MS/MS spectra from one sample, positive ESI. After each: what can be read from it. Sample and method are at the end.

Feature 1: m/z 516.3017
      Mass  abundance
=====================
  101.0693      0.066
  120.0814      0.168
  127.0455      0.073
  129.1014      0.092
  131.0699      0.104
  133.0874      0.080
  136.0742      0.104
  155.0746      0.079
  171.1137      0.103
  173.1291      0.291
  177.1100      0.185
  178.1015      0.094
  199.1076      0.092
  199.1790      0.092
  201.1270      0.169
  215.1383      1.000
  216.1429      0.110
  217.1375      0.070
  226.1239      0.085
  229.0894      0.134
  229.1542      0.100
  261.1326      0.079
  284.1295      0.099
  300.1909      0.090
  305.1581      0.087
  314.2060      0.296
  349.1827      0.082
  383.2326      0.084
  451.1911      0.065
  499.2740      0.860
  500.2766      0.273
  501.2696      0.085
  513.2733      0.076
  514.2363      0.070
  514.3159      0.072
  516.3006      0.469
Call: Tentative composition C22H46NO12+. This scan alone may not settle the call. Much of the strong signal is not assigned to this ion. tR 3.4 min.

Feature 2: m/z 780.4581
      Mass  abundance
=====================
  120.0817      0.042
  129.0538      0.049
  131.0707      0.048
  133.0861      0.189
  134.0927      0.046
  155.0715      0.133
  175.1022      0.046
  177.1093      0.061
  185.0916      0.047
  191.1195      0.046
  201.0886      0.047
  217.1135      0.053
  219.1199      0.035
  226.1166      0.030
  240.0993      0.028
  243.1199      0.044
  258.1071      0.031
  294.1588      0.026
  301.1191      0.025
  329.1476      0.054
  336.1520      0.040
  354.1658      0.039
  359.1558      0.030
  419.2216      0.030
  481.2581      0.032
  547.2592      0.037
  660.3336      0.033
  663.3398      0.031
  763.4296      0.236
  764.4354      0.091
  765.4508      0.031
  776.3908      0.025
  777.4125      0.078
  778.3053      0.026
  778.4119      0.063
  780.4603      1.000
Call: Losses from the precursor: NH3 to 763.4296. Small ions: 131.0707 C6H11O3+, 120.0817 C8H10N+. Often a marker: 120.0817 (phenylalanine immonium); isomers are possible. tR 3.8 min.

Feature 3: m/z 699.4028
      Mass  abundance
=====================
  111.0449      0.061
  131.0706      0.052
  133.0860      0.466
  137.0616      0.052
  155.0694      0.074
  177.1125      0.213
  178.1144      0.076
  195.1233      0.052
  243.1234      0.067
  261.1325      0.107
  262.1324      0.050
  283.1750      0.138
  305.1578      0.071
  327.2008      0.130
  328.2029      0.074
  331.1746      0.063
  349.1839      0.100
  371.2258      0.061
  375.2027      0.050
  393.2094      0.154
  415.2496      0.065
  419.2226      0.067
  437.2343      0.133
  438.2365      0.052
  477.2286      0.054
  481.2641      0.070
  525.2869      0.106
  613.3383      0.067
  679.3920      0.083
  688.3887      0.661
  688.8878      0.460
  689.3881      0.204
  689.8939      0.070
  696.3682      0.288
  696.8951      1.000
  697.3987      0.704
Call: Small ions: 131.0706 C6H11O3+, 111.0449 C6H7O2+. tR 4.1 min.

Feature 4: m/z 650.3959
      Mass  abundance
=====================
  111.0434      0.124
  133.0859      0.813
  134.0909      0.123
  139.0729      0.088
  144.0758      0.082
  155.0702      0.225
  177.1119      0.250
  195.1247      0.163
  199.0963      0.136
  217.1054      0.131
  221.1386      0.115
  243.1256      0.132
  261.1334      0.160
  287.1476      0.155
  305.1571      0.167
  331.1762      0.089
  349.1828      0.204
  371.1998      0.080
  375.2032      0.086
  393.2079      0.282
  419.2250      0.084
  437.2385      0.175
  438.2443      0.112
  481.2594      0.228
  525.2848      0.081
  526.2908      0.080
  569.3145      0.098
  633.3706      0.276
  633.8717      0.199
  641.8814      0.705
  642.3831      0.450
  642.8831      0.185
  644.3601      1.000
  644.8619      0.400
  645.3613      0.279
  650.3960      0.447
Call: Tentative composition C28H60NO15+. Another ion of the same compound would help confirm this. tR 4.0 min.

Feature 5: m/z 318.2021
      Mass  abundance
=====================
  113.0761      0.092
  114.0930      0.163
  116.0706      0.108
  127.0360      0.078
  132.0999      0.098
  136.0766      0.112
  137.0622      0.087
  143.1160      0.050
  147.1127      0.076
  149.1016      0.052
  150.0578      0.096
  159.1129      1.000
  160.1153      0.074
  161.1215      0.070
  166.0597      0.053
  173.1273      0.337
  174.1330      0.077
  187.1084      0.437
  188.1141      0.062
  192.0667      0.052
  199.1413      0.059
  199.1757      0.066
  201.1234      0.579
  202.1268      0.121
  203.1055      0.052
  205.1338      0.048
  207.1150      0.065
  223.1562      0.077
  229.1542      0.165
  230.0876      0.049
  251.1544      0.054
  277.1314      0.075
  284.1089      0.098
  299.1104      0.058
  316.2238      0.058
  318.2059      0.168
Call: C14H28N3O5+; most likely C14H27N3O5 as [M+H]+. No structure assigned. Likely class: Carboxylic acids and derivatives. Confidence 0.79. tR 3.0 min.
Annotated peaks: 116.0706 C5H10NO2+; 136.0766 C8H10NO+; 147.1127 C6H15N2O2+; 159.1129 C7H15N2O2+; 173.1273 C8H17N2O2+; 187.1084 C8H15N2O3+; 201.1234 C9H17N2O3+; 203.1055 C13H15O2+; 205.1338 C12H17N2O+; 229.1542 C11H21N2O3+ (loss of C3H7NO2); 318.2059 precursor
Possible structures for C14H27N3O5 [M+H]+ (probability): Val-Ser-Ile, CCC(C)C(NC(=O)C(CO)NC(=O)C(N)C(C)C)C(=O)O: 0.07; Ser-Val-Ile, CCC(C)C(NC(=O)C(NC(=O)C(N)CO)C(C)C)C(=O)O: 0.05; Ser-Val-Leu, CC(C)CC(NC(=O)C(NC(=O)C(N)CO)C(C)C)C(=O)O: 0.04; not listed: 0.84

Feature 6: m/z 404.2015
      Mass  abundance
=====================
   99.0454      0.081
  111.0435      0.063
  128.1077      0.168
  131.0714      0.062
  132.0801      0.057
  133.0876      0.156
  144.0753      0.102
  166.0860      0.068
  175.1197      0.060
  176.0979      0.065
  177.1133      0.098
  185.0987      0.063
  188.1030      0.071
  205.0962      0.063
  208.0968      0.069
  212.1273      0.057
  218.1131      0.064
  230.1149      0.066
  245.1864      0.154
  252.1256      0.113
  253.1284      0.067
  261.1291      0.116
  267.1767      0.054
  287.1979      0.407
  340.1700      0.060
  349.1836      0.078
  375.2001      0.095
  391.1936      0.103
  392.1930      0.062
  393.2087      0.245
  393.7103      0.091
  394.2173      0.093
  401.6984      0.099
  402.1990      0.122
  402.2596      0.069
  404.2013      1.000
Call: Small ions: 132.0801 C9H10N+, 128.1077 C7H14NO+. tR 3.8 min.

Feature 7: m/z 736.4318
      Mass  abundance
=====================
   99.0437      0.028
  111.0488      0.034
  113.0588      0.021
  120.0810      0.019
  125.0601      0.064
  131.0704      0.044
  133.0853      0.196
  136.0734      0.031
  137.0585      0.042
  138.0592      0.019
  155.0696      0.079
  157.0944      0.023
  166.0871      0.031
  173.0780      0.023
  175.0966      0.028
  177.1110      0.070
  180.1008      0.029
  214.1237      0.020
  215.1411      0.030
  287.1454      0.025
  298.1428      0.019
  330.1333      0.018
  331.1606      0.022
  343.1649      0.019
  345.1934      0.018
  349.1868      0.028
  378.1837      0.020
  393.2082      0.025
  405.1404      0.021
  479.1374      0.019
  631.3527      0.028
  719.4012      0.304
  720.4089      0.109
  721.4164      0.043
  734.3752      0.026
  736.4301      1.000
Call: Losses from the precursor: NH3 to 719.4012. Small ions: 166.0871 C9H12NO2+, 125.0601 C7H9O2+, 120.0810 C8H10N+. tR 3.7 min.

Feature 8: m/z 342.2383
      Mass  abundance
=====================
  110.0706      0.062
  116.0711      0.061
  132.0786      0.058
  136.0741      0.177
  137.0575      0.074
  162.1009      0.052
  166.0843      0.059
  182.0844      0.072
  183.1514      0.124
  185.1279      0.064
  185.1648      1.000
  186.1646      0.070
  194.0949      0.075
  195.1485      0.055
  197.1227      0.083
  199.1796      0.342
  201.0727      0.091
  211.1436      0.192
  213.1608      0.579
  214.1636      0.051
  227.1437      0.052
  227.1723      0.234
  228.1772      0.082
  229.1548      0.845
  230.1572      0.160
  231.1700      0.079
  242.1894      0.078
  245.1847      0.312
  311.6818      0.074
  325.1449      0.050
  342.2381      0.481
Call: Tentatively diprotin A, CCC(C)C(N)C(=O)N1CCCC1C(=O)NC(C(=O)O)C(C)CC or a related isomer (C17H31N3O4, [M+H]+). Likely class: Carboxylic acids and derivatives. Confidence 0.58. tR 3.5 min.
Annotated peaks: 110.0706 C5H8N3+; 116.0711 C5H10NO2+; 185.1279 C9H17N2O2+; 185.1648 C10H21N2O+; 195.1485 C11H19N2O+; 199.1796 C11H23N2O+; 211.1436 C11H19N2O2+; 213.1608 C11H21N2O2+; 227.1437 C16H19O+; 229.1548 C11H21N2O3+; 231.1700 C11H23N2O3+; 245.1847 C12H25N2O3+ (loss of C5H7NO); 342.2381 precursor
Possible structures for C17H31N3O4 [M+H]+ (probability): diprotin A, CCC(C)C(N)C(=O)N1CCCC1C(=O)NC(C(=O)O)C(C)CC: 0.15; not listed: 0.85

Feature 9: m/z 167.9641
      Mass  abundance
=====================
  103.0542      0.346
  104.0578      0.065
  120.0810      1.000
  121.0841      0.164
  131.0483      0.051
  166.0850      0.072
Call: No confident match or formula. tR 0.5 min.

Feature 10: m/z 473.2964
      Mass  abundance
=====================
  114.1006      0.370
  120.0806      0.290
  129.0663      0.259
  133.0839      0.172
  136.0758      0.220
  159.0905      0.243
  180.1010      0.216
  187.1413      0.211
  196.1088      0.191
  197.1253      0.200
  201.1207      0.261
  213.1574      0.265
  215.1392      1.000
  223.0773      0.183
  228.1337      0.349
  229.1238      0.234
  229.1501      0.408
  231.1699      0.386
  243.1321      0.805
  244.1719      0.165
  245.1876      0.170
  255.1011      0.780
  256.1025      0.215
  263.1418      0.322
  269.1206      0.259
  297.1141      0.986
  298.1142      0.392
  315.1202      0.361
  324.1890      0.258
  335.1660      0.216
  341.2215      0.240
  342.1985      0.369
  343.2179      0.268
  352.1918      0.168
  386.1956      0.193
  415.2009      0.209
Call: C22H41N4O7+; most likely C22H40N4O7 as [M+H]+. No structure assigned. This scan alone may not settle the call. Confidence 0.91. tR 3.8 min.
Annotated peaks: 120.0806 C8H10N+; 129.0663 C5H9N2O2+; 136.0758 C8H10NO+; 159.0905 C10H11N2+; 180.1010 C10H14NO2+; 196.1088 C9H14N3O2+; 197.1253 C5H17N4O4+; 215.1392 C10H19N2O3+; 228.1337 C10H18N3O3+; 229.1238 C15H17O2+; 231.1699 C11H23N2O3+; 243.1321 C11H19N2O4+; 245.1876 C15H23N3+•; 255.1011 C16H15O3+; 298.1142 C13H18N2O6+•; 315.1202 C13H19N2O7+; 341.2215 C21H29N2O2+; 343.2179 C12H31N4O7+

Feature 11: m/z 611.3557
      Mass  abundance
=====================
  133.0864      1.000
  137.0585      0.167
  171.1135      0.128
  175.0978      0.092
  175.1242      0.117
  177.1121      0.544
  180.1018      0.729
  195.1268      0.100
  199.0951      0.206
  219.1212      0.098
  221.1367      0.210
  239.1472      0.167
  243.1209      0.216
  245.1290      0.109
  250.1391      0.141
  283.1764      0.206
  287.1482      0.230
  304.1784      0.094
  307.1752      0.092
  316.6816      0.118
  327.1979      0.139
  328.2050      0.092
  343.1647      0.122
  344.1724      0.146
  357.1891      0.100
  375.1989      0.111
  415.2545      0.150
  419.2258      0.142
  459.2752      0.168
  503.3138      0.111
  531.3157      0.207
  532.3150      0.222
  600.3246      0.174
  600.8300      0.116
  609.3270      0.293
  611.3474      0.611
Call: Small ions: 133.0864 C6H13O3+. Often a marker: 133.0864 (polyethylene glycol unit); isomers are possible. tR 4.0 min.

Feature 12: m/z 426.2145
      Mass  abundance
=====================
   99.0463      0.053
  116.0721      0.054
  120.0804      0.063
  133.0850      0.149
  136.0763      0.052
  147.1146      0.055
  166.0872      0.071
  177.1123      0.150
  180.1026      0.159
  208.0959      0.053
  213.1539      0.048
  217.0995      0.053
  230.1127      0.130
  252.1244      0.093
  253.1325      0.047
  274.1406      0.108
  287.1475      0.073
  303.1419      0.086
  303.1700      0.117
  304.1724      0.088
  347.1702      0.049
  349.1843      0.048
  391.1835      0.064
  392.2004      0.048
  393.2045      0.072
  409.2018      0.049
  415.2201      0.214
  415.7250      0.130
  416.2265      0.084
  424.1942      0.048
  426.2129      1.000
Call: Small ions: 166.0872 C9H12NO2+, 136.0763 C8H10NO+, 120.0804 C8H10N+. Often a marker: 136.0763 (tyrosine immonium), 120.0804 (phenylalanine immonium); isomers are possible. tR 3.9 min.

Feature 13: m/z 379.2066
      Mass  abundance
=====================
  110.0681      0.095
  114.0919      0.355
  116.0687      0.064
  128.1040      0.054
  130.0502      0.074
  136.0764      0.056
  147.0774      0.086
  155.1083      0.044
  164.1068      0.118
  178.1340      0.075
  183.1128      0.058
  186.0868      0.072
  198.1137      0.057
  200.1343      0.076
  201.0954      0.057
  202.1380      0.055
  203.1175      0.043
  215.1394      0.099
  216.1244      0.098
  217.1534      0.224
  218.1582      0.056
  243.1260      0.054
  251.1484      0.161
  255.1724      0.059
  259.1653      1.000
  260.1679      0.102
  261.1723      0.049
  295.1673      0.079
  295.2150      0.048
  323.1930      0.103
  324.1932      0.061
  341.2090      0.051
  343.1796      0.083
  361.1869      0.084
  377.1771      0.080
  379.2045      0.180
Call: Losses from the precursor: C6H10O5 to 217.1534. Small ions: 136.0764 C8H10NO+, 130.0502 C5H8NO3+, 114.0919 C6H12NO+. tR 3.1 min.

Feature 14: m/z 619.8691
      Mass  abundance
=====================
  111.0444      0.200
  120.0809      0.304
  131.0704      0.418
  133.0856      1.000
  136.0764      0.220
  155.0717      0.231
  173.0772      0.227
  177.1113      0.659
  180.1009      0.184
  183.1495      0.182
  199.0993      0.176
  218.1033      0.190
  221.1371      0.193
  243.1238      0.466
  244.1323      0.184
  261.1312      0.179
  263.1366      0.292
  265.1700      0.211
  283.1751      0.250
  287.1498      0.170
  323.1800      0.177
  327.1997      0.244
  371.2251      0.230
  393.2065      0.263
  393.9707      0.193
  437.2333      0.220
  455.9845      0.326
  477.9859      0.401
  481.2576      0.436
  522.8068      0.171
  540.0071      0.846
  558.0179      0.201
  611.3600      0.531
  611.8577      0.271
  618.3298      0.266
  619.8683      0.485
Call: Small ions: 136.0764 C8H10NO+, 120.0809 C8H10N+. Often a marker: 136.0764 (tyrosine immonium), 120.0809 (phenylalanine immonium); isomers are possible. tR 4.0 min.

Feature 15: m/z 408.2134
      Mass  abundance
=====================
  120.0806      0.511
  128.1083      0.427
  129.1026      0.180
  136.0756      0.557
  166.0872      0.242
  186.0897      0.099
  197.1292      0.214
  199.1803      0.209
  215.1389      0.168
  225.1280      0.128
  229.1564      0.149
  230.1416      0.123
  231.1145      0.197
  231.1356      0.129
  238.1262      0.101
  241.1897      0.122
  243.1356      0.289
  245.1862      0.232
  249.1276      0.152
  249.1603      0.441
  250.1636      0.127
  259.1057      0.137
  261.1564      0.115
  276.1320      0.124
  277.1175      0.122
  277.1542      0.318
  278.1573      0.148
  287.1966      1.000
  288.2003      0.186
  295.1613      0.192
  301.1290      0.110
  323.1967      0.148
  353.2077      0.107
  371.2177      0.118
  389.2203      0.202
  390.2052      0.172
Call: Tentative composition C20H30N3O6+. Confidence 0.52. tR 3.7 min.
Annotated peaks: 120.0806 C8H10N+; 129.1026 C6H13N2O+; 136.0756 C8H10NO+; 166.0872 C9H12NO2+; 197.1292 C10H17N2O2+; 199.1803 C11H23N2O+; 215.1389 C10H19N2O3+; 225.1280 C16H17O+; 229.1564 C14H19N3+•; 230.1416 C14H18N2O+•; 231.1356 C13H17N3O+•; 241.1897 C13H25N2O2+; 243.1356 C14H17N3O+•; 245.1862 C12H25N2O3+; 249.1276 C18H17O+; 249.1603 C14H21N2O2+; 277.1175 C14H17N2O4+; 277.1542 C15H21N2O3+; 287.1966 C14H27N2O4+; 301.1290 C17H19NO4+•; 323.1967 C17H27N2O4+ (loss of C3H3NO2); 353.2077 C18H29N2O5+ (loss of C2HNO)

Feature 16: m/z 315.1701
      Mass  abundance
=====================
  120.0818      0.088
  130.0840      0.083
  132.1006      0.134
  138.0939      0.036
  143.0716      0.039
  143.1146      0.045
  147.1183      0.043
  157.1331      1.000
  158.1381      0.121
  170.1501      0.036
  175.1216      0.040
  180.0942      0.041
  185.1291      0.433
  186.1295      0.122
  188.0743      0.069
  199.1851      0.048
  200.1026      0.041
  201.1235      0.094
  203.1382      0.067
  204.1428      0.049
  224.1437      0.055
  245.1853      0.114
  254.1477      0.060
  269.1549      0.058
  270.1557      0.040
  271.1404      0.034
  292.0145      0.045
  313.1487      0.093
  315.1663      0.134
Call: Candidate ion formulas, none certain: C18H23N2O3+ (score 0.39, explains 46%). Small ions: 120.0818 C8H10N+. tR 3.5 min.

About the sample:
Sample origin: Homo sapiens
Acquired on: maXis
Study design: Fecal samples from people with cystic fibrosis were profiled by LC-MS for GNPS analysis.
Material: feces
Clinical group: cystic fibrosis
Data set: CF Fecal study
